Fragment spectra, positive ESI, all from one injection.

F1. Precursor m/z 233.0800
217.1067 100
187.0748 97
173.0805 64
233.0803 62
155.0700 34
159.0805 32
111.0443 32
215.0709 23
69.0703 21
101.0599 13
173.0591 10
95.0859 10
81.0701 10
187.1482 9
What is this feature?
Likely formula C13H12O4 ([M+H]+, ion C13H13O4+). RT = 472 s.
Annotated peaks: m/z 233.0803 precursor | m/z 215.0709 C13H11O3+ (loss of H2O) | m/z 187.0748 C12H11O2+ (loss of CH2O2) | m/z 173.0591 C11H9O2+ (loss of C2H4O2) | m/z 159.0805 C11H11O+ (loss of C2H2O3) | m/z 111.0443 C6H7O2+ | m/z 101.0599 C5H9O2+ | m/z 81.0701 C6H9+ | m/z 69.0703 C5H9+

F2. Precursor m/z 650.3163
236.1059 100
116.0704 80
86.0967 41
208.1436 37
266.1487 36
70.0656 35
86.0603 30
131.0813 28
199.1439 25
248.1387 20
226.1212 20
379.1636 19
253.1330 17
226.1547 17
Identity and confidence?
Low-mass fragments fit 131.0813 C5H11N2O2+, 116.0704 C5H10NO2+, 86.0967 C5H12N+, 86.0603 C4H8NO+, 70.0656 C4H8N+. RT = 465 s

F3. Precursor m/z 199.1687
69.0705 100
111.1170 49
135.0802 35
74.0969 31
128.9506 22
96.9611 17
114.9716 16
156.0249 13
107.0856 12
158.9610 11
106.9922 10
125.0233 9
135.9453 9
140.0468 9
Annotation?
Composition C12H23O2+; not identified further. This scan alone may not settle the call. RT = 471 s.
Annotated peaks: m/z 111.1170 C8H15+ (loss of C4H8O2) | m/z 107.0856 C8H11+ (loss of C4H12O2) | m/z 69.0705 C5H9+
Candidates for C12H22O2 [M+H]+, with the chance of each: 5-Dodecanolide, CCCCCCCC1CCCC(=O)O1 6% | 3-Heptyldihydro-5-methyl-2(3H)-furanone, CCCCCCCC1CC(C)OC1=O 3% | something else 91%

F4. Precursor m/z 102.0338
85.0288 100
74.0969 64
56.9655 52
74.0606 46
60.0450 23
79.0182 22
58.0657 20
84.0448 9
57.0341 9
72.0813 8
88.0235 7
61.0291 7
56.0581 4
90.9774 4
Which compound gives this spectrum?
Not annotated. RT = 470 s

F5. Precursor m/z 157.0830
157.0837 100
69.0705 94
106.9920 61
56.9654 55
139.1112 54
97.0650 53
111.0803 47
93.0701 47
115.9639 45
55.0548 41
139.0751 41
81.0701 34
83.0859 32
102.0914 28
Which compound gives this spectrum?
Ion formula probably C6H14NaO3+. This scan alone may not settle the call. RT = 464 s

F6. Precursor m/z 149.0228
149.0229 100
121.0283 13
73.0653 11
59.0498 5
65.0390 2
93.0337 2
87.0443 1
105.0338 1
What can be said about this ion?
Composition C8H5O3+; not identified further. Possibly formed in the source. RT = 467 s

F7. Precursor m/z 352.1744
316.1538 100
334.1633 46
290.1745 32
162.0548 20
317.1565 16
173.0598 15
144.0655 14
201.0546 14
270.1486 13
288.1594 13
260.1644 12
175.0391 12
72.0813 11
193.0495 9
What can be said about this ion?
Ion formula probably C18H26NO6+. This scan alone may not settle the call. RT = 471 s.
Annotated peaks: m/z 334.1633 C18H24NO5+ (loss of H2O) | m/z 316.1538 C18H22NO4+ (loss of 2 H2O) | m/z 290.1745 C17H24NO3+ (loss of CH2O3) | m/z 288.1594 C17H22NO3+ (loss of CH2O2 + H2O) | m/z 270.1486 C17H20NO2+ (loss of CH6O4) | m/z 260.1644 C16H22NO2+ (loss of C2H4O4) | m/z 193.0495 C10H9O4+ | m/z 175.0391 C10H7O3+ | m/z 173.0598 C11H9O2+ | m/z 162.0548 C9H8NO2+ | m/z 144.0655 C6H10NO3+ | m/z 72.0813 C4H10N+

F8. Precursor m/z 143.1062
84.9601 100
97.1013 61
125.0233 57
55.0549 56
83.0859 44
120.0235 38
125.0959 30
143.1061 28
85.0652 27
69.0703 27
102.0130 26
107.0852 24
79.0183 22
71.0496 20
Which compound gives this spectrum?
Likely formula C8H14O2 ([M+H]+, ion C8H15O2+). RT = 470 s.
Annotated peaks: m/z 143.1061 precursor | m/z 125.0959 C8H13O+ (loss of H2O) | m/z 107.0852 C8H11+ (loss of 2 H2O) | m/z 97.1013 C7H13+ (loss of CH2O2) | m/z 85.0652 C5H9O+ (loss of C3H6O) | m/z 83.0859 C6H11+ (loss of C2H4O2) | m/z 71.0496 C4H7O+ (loss of C4H8O) | m/z 69.0703 C5H9+ (loss of C3H6O2) | m/z 55.0549 C4H7+ (loss of C4H8O2)

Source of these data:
Listed for the study as a whole: Bacteria, Fungi
Acquired on: Q Exactive Plus
Preparation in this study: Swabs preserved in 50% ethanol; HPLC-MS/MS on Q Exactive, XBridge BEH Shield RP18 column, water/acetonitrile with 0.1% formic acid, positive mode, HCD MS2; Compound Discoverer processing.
Material: building material coupon swab
Setting: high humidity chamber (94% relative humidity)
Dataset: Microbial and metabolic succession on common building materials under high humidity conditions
